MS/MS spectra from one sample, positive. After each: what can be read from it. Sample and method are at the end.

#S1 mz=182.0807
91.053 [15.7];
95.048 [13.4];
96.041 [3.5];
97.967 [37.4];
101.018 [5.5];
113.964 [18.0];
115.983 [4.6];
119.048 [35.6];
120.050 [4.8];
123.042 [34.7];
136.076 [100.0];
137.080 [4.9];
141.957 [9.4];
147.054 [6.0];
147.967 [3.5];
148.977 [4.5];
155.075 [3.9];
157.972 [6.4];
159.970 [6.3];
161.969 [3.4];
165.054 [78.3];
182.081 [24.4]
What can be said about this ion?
Ion C9H12NO3+, likely [M+H]+ of C9H11NO3; structure open. Likely class: Carboxylic acids and derivatives. Retention time: 0.5 min.
Chance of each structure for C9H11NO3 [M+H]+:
  0.26 Tyrosine, NC(Cc1ccc(O)cc1)C(=O)O
  0.74 none of these
Annotated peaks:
  95.048 C6H7O+ loss of C3H5NO2
  119.048 C8H7O+ loss of CH5NO2
  136.076 C8H10NO+ loss of CH2O2
  165.054 C9H9O3+ loss of NH3
  182.081 C9H12NO3+ precursor

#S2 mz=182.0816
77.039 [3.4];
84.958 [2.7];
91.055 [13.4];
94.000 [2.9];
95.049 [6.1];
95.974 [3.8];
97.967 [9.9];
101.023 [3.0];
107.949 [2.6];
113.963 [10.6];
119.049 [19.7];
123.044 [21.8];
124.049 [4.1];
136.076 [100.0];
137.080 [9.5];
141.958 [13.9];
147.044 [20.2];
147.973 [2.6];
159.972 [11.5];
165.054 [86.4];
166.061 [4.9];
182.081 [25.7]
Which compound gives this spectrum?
The ion is C9H12NO3+. Likely class: Carboxylic acids and derivatives. A better scan would help confirm this. Retention time: 0.5 min.
Annotated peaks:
  91.055 C7H7+ loss of C2H5NO3
  95.049 C6H7O+ loss of C3H5NO2
  119.049 C8H7O+ loss of CH5NO2
  123.044 C7H7O2+ loss of C2H5NO
  147.044 C9H7O2+ loss of H2O + NH3
  165.054 C9H9O3+ loss of NH3
  182.081 C9H12NO3+ precursor

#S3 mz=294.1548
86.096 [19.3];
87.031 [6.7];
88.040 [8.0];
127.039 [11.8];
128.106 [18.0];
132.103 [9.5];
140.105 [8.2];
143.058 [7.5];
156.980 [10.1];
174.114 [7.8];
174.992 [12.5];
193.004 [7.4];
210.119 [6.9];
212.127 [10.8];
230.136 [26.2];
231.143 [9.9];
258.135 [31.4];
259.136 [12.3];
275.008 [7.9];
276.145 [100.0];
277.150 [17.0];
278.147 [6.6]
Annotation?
Ion C12H24NO7+, likely [M+H]+ of C12H23NO7; structure open. Retention time: 0.5 min.

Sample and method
Species: Homo sapiens
Instrument: maXis
Treatment: antibiotic use within <6 months
Clinical group: born by C-section
Extract: 90% EtOH
Material: stool
Data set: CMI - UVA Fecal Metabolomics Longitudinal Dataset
